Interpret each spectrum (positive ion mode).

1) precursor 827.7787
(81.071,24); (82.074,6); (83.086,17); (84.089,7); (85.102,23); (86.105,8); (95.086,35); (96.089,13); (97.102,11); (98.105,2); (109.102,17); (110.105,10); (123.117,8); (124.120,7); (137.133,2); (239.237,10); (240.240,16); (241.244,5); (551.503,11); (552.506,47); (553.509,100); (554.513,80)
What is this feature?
Low-mass fragments fit 123.117 C9H15+, 109.102 C8H13+, 97.102 C7H13+, 95.086 C7H11+, 85.102 C6H13+, 83.086 C6H11+, 81.071 C6H9+. Elutes at 32.7 min.

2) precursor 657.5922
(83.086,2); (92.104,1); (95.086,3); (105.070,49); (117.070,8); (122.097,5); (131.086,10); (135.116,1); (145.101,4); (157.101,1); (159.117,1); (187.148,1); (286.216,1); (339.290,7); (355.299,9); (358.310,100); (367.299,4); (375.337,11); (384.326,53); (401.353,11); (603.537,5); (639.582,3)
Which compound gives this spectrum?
Best ion formula, uncertain: C42H77N2O3+. Elutes at 32.7 min.

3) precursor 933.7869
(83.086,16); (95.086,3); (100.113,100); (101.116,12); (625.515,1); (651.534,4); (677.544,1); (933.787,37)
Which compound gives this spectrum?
The ion is C59H106NaO6+. Another ion of the same compound would help confirm this. Much of the strong signal is not assigned to this ion. Elutes at 32.7 min.

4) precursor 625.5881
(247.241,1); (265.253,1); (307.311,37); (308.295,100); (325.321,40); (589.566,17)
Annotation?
The ion is C38H77N2O4+. Elutes at 32.7 min.

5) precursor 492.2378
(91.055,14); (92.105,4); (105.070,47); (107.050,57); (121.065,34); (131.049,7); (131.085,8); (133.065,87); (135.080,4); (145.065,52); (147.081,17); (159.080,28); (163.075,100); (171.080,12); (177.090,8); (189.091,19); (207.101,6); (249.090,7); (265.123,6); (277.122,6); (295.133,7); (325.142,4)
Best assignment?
C29H34NO6+; most likely C29H30O6 as [M+NH4]+. No structure assigned. Likely class: Benzene and substituted derivatives. Elutes at 32.6 min.
Peak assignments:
- 91.055 C7H7+
- 105.070 C8H9+
- 107.050 C7H7O+
- 121.065 C8H9O+
- 131.049 C9H7O+
- 131.085 C10H11+
- 133.065 C9H9O+
- 145.065 C10H9O+
- 147.081 C10H11O+
- 159.080 C11H11O+
- 163.075 C10H11O2+
- 189.091 C12H13O2+
- 265.123 C18H17O2+
- 295.133 C19H19O3+
Possible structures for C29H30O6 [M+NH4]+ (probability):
- c1ccc(OCC2CO2)c(Cc2cccc(Cc3ccccc3OCC3CO3)c2OCC2CO2)c1, p=9%
- CC(c1ccc(OCC2CO2)cc1)(c1ccc(OCC2CO2)cc1)c1ccc(OCC2CO2)cc1, p=6%
- c1cc(OCC2CO2)ccc1Cc1ccc(Cc2ccc(OCC3CO3)cc2)c(OCC2CO2)c1, p=4%
- none of these, p=81%

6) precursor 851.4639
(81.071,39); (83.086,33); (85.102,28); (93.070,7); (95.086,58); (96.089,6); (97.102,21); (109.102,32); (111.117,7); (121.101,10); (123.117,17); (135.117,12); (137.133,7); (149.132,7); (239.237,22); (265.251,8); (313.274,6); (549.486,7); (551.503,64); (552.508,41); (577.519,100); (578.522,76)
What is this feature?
Low-mass fragments fit 137.133 C10H17+, 135.117 C10H15+, 123.117 C9H15+, 121.101 C9H13+, 111.117 C8H15+, 109.102 C8H13+, 97.102 C7H13+, 95.086 C7H11+, 93.070 C7H9+, 85.102 C6H13+, 83.086 C6H11+, 81.071 C6H9+. Elutes at 32.7 min.

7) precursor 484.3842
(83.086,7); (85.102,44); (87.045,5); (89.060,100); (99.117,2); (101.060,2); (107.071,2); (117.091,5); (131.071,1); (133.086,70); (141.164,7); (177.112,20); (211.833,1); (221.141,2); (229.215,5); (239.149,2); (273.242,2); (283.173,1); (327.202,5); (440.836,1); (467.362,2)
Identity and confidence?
Tentatively CCCCCCCCCCOCCOCCOCCOCCOCCOCCOCCO or a related isomer (C24H50O8, [M+NH4]+). Likely class: Organooxygen compounds. Elutes at 32.7 min.
Peak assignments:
- 83.086 C6H11+
- 85.102 C6H13+
- 87.045 C4H7O2+
- 89.060 C4H9O2+
- 117.091 C6H13O2+
- 133.086 C6H13O3+
- 141.164 C10H21+
- 177.112 C8H17O4+
- 327.202 C14H31O8+
Possible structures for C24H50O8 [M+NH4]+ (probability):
- CCCCCCCCCCOCCOCCOCCOCCOCCOCCOCCO, p=54%
- none of these, p=46%

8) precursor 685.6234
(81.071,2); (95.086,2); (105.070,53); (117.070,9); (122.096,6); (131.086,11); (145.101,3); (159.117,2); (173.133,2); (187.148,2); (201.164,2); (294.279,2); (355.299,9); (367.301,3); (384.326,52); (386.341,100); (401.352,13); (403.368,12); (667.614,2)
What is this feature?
Best ion formula, uncertain: C44H81N2O3+. Elutes at 32.7 min.

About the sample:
Organism or sample type: Homo sapiens
Acquired on: Exactive (Thermo Scientific)
Sample: treatment: palmitate; extract: chloroform/methanol; material: hepatoma cells; strain: HepG2
Project: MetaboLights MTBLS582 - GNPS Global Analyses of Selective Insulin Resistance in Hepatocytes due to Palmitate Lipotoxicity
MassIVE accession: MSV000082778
